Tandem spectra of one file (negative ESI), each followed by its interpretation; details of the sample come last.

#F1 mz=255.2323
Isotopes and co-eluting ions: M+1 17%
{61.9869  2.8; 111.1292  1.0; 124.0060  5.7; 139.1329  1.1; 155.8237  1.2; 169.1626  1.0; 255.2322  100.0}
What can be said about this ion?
Best ion formula, uncertain: C16H31O2-. Retention time: 7.8 min. CE 35.

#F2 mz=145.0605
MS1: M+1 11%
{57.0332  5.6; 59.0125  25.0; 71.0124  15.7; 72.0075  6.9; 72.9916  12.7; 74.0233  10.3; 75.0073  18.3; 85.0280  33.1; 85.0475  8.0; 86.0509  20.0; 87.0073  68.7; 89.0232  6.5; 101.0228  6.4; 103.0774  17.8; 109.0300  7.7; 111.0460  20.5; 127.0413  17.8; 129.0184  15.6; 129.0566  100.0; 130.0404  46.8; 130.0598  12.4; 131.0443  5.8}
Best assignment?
No confident match or formula. Retention time: 7.4 min. CE 40.

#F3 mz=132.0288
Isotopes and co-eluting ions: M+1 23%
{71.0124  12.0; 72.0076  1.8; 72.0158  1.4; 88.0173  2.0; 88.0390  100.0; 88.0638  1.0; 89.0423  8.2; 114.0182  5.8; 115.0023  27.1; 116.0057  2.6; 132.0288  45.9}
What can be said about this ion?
Losses from the precursor: NH3 to 115.0023, CO2 to 88.0390. Retention time: 8.0 min. CE 35.

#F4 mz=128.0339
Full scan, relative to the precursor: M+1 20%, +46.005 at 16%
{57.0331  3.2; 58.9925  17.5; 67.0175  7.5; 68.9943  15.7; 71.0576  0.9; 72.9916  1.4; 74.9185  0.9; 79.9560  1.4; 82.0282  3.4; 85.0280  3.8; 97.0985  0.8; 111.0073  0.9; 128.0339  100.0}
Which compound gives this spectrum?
Losses from the precursor: HNCO to 85.0280, CH2O2 to 82.0282. Retention time: 7.9 min. CE 35.

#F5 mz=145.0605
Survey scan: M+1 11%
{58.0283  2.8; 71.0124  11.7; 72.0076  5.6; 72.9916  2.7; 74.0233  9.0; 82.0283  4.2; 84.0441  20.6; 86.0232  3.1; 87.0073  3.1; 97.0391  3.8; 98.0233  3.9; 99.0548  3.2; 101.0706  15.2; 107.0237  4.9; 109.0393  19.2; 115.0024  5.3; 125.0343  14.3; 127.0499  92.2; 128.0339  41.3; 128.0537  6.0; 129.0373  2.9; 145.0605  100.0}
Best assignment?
Losses from the precursor: NH3 to 128.0339, H2O to 127.0499, 2 H2O to 109.0393, CO2 to 101.0706. Retention time: 7.4 min. CE 35.

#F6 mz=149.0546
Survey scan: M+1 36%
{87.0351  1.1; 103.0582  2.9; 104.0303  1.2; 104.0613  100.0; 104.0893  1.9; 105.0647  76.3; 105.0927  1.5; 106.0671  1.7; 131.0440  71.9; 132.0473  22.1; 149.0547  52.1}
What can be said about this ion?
Losses from the precursor: H2O to 131.0440, CO2 to 105.0647. Retention time: 8.0 min. CE 35.

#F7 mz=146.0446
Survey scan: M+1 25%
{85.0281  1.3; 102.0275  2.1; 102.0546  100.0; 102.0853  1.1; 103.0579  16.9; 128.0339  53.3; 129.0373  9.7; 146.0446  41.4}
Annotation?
Losses from the precursor: H2O to 128.0339, CO2 to 102.0546. Retention time: 7.8 min. CE 35.

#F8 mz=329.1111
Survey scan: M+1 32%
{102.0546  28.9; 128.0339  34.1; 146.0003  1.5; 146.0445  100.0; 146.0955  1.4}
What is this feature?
Formula candidates: C12H17N4O7-, score 0.08. Retention time: 8.1 min. CE 35.

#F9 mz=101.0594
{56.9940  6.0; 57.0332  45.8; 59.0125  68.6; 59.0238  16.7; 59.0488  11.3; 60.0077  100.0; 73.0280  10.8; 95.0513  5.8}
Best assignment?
Losses from the precursor: C3H6 to 59.0125. The spectrum may be mixed. Retention time: 7.5 min. CE 35.

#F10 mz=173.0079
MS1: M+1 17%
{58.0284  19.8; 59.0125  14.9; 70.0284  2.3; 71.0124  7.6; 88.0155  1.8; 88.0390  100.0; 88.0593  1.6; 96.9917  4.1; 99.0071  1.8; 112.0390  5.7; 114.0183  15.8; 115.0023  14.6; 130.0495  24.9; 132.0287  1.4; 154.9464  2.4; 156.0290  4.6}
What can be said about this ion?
Composition C6H5O6-; not identified further. This scan alone may not settle the call. Some main peaks are unassigned, so the spectrum may be mixed. Retention time: 8.0 min. CE 35.

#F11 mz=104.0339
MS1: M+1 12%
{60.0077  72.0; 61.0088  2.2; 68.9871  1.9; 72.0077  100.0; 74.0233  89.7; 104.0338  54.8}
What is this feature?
Losses from the precursor: CH2O to 74.0233, CH4O to 72.0077. Retention time: 7.8 min. CE 35.

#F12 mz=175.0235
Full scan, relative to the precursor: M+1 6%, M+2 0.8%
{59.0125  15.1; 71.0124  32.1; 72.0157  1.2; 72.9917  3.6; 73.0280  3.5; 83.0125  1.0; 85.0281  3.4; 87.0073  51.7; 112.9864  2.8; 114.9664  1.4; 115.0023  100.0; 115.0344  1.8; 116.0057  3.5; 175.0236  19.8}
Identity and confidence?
Losses from the precursor: C2H4O2 to 115.0023. Best ion formula, uncertain: C6H7O6-. This scan alone may not settle the call. Retention time: 7.9 min. CE 35.

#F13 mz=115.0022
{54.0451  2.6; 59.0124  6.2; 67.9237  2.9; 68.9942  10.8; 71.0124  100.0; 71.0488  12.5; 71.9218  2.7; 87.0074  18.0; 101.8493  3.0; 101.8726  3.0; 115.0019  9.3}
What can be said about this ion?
Losses from the precursor: CO2 to 71.0124. The spectrum may be mixed. Retention time: 7.9 min. CE 35.

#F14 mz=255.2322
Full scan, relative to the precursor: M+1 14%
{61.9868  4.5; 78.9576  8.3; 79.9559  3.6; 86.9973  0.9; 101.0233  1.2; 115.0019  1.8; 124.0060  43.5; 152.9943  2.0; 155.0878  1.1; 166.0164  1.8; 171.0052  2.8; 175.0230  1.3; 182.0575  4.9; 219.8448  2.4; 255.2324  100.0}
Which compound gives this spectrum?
Best ion formula, uncertain: C16H31O2-. Retention time: 7.4 min. CE 35.

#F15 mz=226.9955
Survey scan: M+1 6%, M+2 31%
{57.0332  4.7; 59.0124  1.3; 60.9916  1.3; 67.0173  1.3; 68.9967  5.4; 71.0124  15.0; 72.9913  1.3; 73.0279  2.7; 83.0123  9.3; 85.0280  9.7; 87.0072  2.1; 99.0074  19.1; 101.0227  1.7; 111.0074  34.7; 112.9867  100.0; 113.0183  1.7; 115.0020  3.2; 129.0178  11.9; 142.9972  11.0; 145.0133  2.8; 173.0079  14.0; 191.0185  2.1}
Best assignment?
Best ion formula, uncertain: C6H8ClO7-. Another ion of the same compound would help confirm this. Retention time: 7.4 min. CE 35.

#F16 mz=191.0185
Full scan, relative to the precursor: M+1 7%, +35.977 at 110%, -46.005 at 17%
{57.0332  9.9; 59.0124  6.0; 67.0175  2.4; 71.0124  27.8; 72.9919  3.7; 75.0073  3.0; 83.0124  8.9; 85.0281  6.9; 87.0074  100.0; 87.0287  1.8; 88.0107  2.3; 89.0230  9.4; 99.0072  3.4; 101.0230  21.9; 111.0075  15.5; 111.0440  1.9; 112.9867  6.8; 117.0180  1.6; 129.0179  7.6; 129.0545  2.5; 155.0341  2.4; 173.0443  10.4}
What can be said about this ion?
Composition C6H7O7-; not identified further. Retention time: 7.6 min. CE 35.

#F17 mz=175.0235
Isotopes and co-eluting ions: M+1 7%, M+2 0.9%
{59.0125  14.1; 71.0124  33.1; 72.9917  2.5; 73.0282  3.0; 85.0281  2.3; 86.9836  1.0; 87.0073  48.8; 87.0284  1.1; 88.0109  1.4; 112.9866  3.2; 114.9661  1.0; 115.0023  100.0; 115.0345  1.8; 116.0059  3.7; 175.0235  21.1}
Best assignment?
Losses from the precursor: C2H4O2 to 115.0023. Best ion formula, uncertain: C6H7O6-. This spectrum alone may not be enough to confirm it. Retention time: 7.4 min. CE 35.

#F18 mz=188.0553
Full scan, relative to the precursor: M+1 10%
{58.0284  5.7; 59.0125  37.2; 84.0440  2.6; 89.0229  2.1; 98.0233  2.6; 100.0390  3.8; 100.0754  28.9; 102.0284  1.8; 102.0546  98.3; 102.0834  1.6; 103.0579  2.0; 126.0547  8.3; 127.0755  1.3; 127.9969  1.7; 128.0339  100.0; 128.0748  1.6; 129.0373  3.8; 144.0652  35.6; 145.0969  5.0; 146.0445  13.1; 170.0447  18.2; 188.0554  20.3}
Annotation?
Losses from the precursor: CO2 to 144.0652, C2H4O2 to 128.0339, C3H2O3 to 102.0546, C5H7NO3 to 59.0125. Composition C7H10NO5-; not identified further. This scan alone may not settle the call. Retention time: 7.8 min. CE 35.

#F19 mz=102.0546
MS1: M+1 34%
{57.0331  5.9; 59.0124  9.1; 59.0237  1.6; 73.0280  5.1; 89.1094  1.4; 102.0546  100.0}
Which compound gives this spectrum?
Losses from the precursor: CH3NO to 57.0331. Retention time: 8.1 min. CE 35.

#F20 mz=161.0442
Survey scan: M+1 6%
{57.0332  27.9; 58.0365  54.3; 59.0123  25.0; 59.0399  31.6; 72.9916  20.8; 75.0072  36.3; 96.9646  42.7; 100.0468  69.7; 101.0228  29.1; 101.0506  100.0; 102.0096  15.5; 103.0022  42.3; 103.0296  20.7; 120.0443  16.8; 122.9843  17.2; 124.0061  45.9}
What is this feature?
Losses from the precursor: C2H4O2 to 101.0228. Composition C6H9O5-; not identified further. This scan alone may not settle the call. Some main peaks are unassigned, so the spectrum may be mixed. Retention time: 7.9 min. CE 35.

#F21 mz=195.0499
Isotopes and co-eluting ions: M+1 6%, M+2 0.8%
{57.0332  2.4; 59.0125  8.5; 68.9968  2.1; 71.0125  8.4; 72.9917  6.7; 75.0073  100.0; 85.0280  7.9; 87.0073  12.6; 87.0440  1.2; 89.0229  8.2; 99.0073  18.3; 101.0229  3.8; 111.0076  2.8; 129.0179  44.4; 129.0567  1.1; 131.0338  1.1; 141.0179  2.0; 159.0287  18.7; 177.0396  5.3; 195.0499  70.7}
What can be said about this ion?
Losses from the precursor: 2 H2O to 159.0287. Composition C6H11O7-; not identified further. This scan alone may not settle the call. Retention time: 7.9 min. CE 35.

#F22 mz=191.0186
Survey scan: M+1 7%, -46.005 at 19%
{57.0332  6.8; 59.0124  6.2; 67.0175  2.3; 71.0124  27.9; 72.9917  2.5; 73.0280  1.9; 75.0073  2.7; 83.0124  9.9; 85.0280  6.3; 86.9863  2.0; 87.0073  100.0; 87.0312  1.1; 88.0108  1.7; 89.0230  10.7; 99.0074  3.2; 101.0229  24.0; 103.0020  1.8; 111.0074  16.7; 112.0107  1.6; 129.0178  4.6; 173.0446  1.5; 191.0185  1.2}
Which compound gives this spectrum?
Composition C6H7O7-; not identified further. Retention time: 8.1 min. CE 35.

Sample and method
Source: Mus musculus
Instrument: Thermo Q Exactive Orbitrap
This injection: material: fetal brain; time: embryonic day 10; health: normal pregnancy (euglycemic); treatment: 13C-glucose infusion of dam for 3 hours; genotype: wild type dam; chromatography: HILIC; SeQuant ZIC-HILIC (150 x 2.1mm,5um)
Title: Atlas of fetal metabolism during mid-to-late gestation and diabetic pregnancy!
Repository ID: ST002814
